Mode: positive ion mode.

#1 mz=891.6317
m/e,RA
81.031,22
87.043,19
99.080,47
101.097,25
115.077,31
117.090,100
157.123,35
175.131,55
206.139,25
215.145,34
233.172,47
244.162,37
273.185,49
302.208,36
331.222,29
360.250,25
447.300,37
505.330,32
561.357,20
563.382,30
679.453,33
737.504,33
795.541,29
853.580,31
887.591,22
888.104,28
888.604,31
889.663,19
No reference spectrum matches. No confident formula. Small ions: 157.123 C9H17O2+, 101.097 C6H13O+, 87.043 C4H7O2+. RT 556 s.

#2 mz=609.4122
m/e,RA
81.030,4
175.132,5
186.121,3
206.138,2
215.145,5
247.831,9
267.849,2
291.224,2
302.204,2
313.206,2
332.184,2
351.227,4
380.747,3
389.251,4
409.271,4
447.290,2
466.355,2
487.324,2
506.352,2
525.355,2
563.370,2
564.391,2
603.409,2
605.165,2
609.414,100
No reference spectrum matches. No confident formula. Losses from the precursor: CH3NO to 564.391, C2H6O to 563.370. RT 557 s.

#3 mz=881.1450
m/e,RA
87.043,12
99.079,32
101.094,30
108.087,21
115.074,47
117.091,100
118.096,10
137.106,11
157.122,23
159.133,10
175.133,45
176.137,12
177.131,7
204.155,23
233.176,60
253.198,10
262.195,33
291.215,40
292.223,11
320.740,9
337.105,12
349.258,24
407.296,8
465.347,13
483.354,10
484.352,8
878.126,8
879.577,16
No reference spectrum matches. No confident formula. Small ions: 157.122 C9H17O2+, 87.043 C4H7O2+. RT 557 s.

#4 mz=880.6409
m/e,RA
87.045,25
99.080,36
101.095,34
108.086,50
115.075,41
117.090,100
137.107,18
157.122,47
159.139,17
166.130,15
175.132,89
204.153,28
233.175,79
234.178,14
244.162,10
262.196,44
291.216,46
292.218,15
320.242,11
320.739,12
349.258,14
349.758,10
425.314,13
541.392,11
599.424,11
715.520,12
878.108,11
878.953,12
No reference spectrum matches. No confident formula. Small ions: 137.107 C8H13N2+, 115.075 C6H11O2+, 87.045 C4H7O2+. RT 559 s.

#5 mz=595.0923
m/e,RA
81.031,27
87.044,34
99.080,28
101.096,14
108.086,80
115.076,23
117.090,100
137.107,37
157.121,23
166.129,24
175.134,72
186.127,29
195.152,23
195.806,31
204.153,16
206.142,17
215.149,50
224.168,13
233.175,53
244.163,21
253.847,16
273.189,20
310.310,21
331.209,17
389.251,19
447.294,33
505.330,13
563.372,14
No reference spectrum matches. No confident formula. Small ions: 137.107 C8H13N2+, 115.076 C6H11O2+, 87.044 C4H7O2+. RT 560 s.

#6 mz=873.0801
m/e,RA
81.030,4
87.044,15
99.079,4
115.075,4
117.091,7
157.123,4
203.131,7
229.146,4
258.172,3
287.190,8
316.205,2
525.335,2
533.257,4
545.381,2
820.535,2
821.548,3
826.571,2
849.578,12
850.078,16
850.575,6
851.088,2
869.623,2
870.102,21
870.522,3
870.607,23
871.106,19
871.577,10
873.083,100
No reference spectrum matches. No confident formula. Small ions: 157.123 C9H17O2+, 117.091 C6H13O2+, 87.044 C4H7O2+. RT 560 s.

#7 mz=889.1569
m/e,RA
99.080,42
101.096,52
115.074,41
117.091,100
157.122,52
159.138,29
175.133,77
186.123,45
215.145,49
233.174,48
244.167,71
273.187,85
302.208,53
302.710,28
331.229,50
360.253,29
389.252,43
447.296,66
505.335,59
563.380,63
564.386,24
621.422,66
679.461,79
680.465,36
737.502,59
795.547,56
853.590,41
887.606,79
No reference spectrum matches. No confident formula. Small ions: 159.138 C9H19O2+, 101.096 C6H13O+. RT 561 s.

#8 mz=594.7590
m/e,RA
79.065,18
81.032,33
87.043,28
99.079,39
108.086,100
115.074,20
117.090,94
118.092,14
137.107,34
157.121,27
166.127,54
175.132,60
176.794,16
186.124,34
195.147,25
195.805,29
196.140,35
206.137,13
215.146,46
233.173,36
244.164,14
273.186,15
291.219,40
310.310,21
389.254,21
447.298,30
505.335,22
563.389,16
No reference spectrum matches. No confident formula. Small ions: 137.107 C8H13N2+, 87.043 C4H7O2+. RT 561 s.

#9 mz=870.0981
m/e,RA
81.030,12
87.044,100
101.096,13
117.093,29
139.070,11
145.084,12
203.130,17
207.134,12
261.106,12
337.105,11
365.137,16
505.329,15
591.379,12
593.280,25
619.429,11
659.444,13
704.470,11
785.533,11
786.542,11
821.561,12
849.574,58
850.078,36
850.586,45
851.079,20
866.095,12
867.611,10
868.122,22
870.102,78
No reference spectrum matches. No confident formula. Small ions: 87.044 C4H7O2+. RT 562 s.

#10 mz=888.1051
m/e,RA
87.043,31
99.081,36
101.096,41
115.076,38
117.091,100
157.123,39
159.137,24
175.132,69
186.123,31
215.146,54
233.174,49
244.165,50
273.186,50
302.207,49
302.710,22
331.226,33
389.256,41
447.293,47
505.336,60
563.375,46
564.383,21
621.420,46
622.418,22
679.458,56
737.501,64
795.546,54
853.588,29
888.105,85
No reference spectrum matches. No confident formula. Small ions: 157.123 C9H17O2+, 115.076 C6H11O2+, 99.081 C6H11O+. RT 562 s.

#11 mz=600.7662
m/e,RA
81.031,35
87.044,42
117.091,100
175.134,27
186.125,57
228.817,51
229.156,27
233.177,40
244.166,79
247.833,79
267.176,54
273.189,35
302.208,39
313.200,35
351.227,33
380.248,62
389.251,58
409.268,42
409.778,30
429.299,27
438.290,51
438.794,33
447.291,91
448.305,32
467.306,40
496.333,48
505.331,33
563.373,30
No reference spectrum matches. No confident formula. Small ions: 117.091 C6H13O2+, 87.044 C4H7O2+. RT 563 s.

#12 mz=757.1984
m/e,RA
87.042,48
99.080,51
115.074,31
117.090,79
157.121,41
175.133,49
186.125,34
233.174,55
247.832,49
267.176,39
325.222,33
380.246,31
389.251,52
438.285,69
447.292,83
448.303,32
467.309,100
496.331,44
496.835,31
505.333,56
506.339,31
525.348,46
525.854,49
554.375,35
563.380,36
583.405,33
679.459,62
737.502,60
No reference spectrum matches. No confident formula. RT 563 s.

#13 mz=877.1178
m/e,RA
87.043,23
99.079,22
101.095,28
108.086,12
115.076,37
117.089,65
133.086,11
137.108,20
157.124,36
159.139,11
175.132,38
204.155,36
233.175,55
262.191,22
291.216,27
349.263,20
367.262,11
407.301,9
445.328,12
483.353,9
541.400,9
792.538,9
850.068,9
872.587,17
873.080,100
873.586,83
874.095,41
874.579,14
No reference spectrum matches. No confident formula. Small ions: 137.108 C8H13N2+, 133.086 C6H13O3+, 115.076 C6H11O2+. RT 563 s.

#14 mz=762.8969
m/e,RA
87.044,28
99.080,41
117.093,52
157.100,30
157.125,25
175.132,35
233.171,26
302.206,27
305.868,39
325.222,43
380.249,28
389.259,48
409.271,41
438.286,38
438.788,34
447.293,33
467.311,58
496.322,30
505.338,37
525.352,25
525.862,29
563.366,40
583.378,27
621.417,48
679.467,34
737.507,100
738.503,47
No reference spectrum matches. No confident formula. Losses from the precursor: C12H20O10 to 438.788. Small ions: 87.044 C4H7O2+. RT 564 s.

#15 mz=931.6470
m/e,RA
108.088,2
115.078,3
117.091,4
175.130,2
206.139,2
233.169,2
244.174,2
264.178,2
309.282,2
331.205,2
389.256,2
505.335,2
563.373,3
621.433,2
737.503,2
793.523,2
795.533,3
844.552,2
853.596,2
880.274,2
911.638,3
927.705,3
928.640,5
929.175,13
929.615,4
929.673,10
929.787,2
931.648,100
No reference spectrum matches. No confident formula. Losses from the precursor: HF to 911.638, C6H6 to 853.596. RT 567 s.

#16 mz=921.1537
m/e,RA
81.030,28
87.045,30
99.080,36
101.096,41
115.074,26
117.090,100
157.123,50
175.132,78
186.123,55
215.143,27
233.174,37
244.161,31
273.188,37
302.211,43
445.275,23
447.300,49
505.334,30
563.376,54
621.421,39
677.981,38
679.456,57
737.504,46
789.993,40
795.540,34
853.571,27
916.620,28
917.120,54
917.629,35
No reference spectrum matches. No confident formula. Small ions: 99.080 C6H11O+, 87.045 C4H7O2+. RT 569 s.

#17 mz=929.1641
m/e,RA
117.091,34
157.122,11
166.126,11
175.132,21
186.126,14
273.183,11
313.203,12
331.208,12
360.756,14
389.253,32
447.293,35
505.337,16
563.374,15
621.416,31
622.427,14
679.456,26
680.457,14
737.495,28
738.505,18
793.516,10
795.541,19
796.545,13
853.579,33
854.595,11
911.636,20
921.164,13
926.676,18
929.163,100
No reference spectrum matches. No confident formula. Small ions: 157.122 C9H17O2+, 117.091 C6H13O2+. RT 569 s.

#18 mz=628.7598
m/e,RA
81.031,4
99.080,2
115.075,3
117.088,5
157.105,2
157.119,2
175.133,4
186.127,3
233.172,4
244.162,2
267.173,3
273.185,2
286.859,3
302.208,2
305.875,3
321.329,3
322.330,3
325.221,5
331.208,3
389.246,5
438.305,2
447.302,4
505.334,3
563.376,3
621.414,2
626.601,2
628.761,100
Reads as inorganic or metal-containing ion. This scan alone may not settle the call. Confidence 0.75. RT 569 s.

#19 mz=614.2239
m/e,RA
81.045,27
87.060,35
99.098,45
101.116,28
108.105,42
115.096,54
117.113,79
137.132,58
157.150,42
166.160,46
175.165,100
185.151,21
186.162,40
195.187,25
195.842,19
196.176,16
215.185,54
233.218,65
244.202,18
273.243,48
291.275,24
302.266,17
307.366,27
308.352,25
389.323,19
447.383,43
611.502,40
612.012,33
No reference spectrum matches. No confident formula. Small ions: 137.132 C10H17+, 117.113 C4H13N4+, 81.045 C4H5N2+. RT 571 s.

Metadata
Sample origin: Homo sapiens
Acquired on: maXis
Material: feces
Dataset: Danone fermentation study
